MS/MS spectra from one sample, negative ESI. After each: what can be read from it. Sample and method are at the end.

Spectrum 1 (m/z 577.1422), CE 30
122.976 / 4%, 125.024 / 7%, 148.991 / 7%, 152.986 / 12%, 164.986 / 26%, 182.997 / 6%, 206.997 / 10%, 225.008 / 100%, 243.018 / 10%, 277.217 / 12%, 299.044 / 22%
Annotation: Candidate ion formulas, none certain: C27H29O12S-, score 0.11. The spectrum may be mixed. Retention 6.7 min.

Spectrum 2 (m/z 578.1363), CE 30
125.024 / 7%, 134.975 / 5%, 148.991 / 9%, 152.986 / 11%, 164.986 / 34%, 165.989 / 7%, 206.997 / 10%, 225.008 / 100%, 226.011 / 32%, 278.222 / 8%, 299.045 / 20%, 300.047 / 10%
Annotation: Candidate ion formulas, none certain: C26H28NO12S-, score 0.35. Fragments with one fitting formula: 125.024 C6H5O3-. The spectrum may be mixed. Retention 7.0 min.

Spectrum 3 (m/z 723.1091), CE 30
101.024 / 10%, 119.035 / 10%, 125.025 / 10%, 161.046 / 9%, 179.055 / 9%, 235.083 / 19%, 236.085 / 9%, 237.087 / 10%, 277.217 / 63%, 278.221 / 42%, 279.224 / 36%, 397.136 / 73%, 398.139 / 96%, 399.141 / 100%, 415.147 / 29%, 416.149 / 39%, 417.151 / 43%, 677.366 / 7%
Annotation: Fragments with one fitting formula: 125.025 C6H5O3-, 101.024 C4H5O3-. The spectrum may be mixed. Retention 6.3 min.

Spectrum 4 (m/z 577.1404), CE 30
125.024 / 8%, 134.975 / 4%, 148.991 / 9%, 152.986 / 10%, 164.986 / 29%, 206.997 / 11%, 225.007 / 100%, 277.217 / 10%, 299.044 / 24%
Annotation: Candidate ion formulas, none certain: C27H29O12S-, score 0.75. Top candidate: [M-H]- of C27H30O12S. Under C27H29O12S-: main product ions: 299.044 C9H15O9S-, 225.007 C6H9O7S-, 206.997 C6H7O6S-, 164.986 C4H5O5S-, 152.986 C3H5O5S-, 148.991 C4H5O4S-, 134.975 C3H3O4S-, 125.024 C6H5O3-. The spectrum may be mixed. Retention 6.9 min.

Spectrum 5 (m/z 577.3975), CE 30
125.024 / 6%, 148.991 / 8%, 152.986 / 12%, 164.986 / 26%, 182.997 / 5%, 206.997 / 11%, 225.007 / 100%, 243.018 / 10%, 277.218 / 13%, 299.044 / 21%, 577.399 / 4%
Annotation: Likely multiply charged ion. This ion alone may not settle the call. The spectrum may be mixed. Retention 6.7 min.

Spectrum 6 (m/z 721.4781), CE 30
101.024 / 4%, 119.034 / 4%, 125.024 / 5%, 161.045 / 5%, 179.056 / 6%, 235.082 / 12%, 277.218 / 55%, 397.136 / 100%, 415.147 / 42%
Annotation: Candidate ion formulas, none certain: C36H70N2O10P-, score 0.22. The spectrum may be mixed. Retention 6.2 min.

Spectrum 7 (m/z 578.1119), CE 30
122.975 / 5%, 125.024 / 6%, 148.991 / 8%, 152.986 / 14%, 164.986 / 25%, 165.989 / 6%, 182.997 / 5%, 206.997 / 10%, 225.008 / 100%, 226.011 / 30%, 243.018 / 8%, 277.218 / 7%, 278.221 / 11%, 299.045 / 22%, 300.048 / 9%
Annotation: Likely multiply charged ion. This ion alone may not settle the call. The spectrum may be mixed. Retention 6.8 min.

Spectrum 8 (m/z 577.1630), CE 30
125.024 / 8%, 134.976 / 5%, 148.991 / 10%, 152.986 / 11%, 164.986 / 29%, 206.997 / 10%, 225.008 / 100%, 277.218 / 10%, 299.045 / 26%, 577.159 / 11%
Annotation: Candidate ion formulas, none certain: C24H33O14S-, score 0.38. The spectrum may be mixed. Retention 6.9 min.

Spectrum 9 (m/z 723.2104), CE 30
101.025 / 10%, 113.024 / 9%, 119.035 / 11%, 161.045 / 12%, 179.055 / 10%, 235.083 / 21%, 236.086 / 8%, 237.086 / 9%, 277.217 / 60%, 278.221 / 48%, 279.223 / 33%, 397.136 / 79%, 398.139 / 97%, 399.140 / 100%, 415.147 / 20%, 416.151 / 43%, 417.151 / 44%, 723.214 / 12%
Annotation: Fragments with one fitting formula: 113.024 C5H5O3-, 101.025 C4H5O3-. The spectrum may be mixed. Retention 6.4 min.

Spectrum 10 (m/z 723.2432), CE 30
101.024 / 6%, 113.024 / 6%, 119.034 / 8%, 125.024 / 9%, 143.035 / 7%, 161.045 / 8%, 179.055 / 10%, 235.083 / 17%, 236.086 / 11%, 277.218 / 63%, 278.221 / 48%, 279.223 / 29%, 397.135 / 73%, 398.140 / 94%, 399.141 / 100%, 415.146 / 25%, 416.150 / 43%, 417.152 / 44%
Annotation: Fragments with one fitting formula: 113.024 C5H5O3-, 101.024 C4H5O3-. The spectrum may be mixed. Retention 6.3 min.

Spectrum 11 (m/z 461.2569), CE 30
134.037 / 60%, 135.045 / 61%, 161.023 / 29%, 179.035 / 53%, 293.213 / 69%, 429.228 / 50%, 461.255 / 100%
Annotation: Ion formula probably C26H37O7-. Retention 6.1 min.
Assigned peaks: m/z 461.255 C26H37O7- (precursor); m/z 429.228 C25H33O6- loss of CH4O; m/z 293.213 C18H29O3-; m/z 179.035 C9H7O4-; m/z 161.023 C9H5O3-; m/z 135.045 C8H7O2-; m/z 134.037 C8H6O2-•

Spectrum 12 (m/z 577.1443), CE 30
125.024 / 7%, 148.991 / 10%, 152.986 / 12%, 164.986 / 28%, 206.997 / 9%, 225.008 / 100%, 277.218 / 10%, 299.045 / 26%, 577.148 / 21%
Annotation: Candidate ion formulas, none certain: C24H33O12S2-, score 0.13. The spectrum may be mixed. Retention 7.0 min.

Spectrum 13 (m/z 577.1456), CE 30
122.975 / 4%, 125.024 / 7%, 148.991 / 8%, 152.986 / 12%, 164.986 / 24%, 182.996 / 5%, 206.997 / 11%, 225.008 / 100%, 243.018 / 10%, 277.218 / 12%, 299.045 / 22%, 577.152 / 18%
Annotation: Candidate ion formulas, none certain: C20H33O17S-, score 0.11. Fragments with one fitting formula: 125.024 C6H5O3-. The spectrum may be mixed. Retention 6.7 min.

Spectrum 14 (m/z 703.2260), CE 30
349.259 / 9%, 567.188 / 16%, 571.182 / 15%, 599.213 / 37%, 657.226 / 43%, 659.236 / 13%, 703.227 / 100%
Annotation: Candidate ion formulas, none certain: C26H45N2O16P2-, score 0.24. Neutral losses: CO2 to 659.236, C5H8O4 to 571.182. Retention 6.3 min.

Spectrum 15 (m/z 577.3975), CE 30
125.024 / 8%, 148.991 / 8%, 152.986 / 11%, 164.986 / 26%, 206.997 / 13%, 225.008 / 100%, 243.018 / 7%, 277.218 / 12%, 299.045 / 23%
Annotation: Likely multiply charged ion. This ion alone may not settle the call. The spectrum may be mixed. Retention 6.9 min.

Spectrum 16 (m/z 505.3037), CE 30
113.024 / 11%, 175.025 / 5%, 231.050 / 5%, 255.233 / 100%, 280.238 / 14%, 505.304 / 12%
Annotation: Candidate ion formulas, none certain: C26H41N4O6-, score 0.31. Fragments with one fitting formula: 113.024 C5H5O3-. Retention 6.9 min.

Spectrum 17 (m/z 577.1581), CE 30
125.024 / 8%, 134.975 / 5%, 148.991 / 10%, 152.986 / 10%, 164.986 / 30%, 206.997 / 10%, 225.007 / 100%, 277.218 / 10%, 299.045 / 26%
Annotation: Candidate ion formulas, none certain: C24H33O14S-, score 0.53. Top candidate: [M-H]- of C24H34O14S. Under C24H33O14S-: main product ions: 299.045 C9H15O9S-, 277.218 C18H29O2-, 225.007 C6H9O7S-, 206.997 C6H7O6S-, 164.986 C4H5O5S-, 152.986 C3H5O5S-, 148.991 C4H5O4S-, 134.975 C3H3O4S-, 125.024 C6H5O3-. The spectrum may be mixed. Retention 6.9 min.

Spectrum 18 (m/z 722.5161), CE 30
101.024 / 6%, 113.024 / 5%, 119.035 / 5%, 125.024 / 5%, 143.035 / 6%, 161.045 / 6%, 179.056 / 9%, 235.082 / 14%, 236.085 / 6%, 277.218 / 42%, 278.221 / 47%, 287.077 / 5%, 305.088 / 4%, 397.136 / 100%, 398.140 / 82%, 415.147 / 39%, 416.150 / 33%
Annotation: Fragments with one fitting formula: 125.024 C6H5O3-, 101.024 C4H5O3-. The spectrum may be mixed. Retention 6.2 min.

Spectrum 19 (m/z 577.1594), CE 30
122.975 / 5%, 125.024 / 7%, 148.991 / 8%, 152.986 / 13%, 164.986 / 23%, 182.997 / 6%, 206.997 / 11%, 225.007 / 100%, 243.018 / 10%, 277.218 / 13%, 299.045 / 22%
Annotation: Candidate ion formulas, none certain: C24H33O14S-, score 0.88. Top candidate: [M-H]- of C24H34O14S. Under C24H33O14S-: peaks explained: 299.045 C9H15O9S-, 277.218 C18H29O2-, 243.018 C6H11O8S-, 225.007 C6H9O7S-, 206.997 C6H7O6S-, 182.997 C4H7O6S-, 164.986 C4H5O5S-, 152.986 C3H5O5S-, 148.991 C4H5O4S-, 125.024 C6H5O3-, 122.975 C2H3O4S-. The spectrum may be mixed. Retention 6.7 min.

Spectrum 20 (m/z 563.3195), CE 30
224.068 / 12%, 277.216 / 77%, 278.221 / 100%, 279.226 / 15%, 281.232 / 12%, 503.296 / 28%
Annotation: The ion is C27H49NO9P-. What was isolated is the M+1 isotope of that ion. The spectrum may be mixed. Retention 6.7 min.

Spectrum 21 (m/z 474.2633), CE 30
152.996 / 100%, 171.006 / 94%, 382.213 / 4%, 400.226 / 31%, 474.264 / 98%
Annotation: Ion formula probably C23H41NO7P-. Likely class: Glycerophospholipids. Retention 6.9 min.
Assigned peaks: m/z 474.264 C23H41NO7P- (precursor); m/z 400.226 C20H35NO5P- loss of C3H6O2; m/z 382.213 C20H33NO4P- loss of C3H8O3; m/z 171.006 C3H8O6P-; m/z 152.996 C3H6O5P-

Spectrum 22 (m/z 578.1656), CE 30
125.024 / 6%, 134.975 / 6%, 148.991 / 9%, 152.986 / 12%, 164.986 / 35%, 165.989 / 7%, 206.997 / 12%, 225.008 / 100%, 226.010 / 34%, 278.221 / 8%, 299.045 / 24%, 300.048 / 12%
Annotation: Candidate ion formulas, none certain: C22H32N3O13S-, score 0.17. The spectrum may be mixed. Retention 7.0 min.

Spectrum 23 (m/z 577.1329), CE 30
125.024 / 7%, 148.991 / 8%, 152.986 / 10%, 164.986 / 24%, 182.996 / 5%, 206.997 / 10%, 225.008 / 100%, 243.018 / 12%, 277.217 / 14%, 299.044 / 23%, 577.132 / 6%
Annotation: Candidate ion formulas, none certain: C26H29N2O9S2-, score 0.37. The spectrum may be mixed. Retention 6.7 min.

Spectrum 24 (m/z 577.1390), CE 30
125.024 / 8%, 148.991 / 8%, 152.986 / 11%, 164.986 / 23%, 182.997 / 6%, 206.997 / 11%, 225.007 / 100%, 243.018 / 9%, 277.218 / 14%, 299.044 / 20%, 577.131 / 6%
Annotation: Candidate ion formulas, none certain: C27H29O12S-, score 0.88. Top candidate: [M-H]- of C27H30O12S. Under C27H29O12S-: fragment formulas: 299.044 C9H15O9S-, 243.018 C6H11O8S-, 225.007 C6H9O7S-, 206.997 C6H7O6S-, 182.997 C4H7O6S-, 164.986 C4H5O5S-, 152.986 C3H5O5S-, 148.991 C4H5O4S-, 125.024 C6H5O3-. The spectrum may be mixed. Retention 6.7 min.

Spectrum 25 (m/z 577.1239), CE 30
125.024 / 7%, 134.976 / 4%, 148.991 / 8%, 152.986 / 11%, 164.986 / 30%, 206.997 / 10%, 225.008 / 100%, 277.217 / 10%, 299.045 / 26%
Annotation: Candidate ion formulas, none certain: C23H29O15S-, score 0.93. Top candidate: [M-H]- of C23H30O15S. Under C23H29O15S-: peaks explained: 299.045 C9H15O9S-, 225.008 C6H9O7S-, 206.997 C6H7O6S-, 164.986 C4H5O5S-, 152.986 C3H5O5S-, 148.991 C4H5O4S-, 134.976 C3H3O4S-, 125.024 C6H5O3-. The spectrum may be mixed. Retention 6.9 min.

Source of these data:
Species: Ipomoea batatas
Instrument: Shimadzu LCMS-9030
Preparation in this study: Leaves ground in liquid nitrogen, extracted with 80% ice-cold methanol, sonicated, centrifuged, filtered (0.22 µm). Reversed-phase C18 UHPLC, Shimadzu LCMS-9030 qTOF, negative mode.
Material: leaves
Strain: Bellevue
Method: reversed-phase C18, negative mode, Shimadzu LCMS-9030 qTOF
Extract: 80% methanol
Run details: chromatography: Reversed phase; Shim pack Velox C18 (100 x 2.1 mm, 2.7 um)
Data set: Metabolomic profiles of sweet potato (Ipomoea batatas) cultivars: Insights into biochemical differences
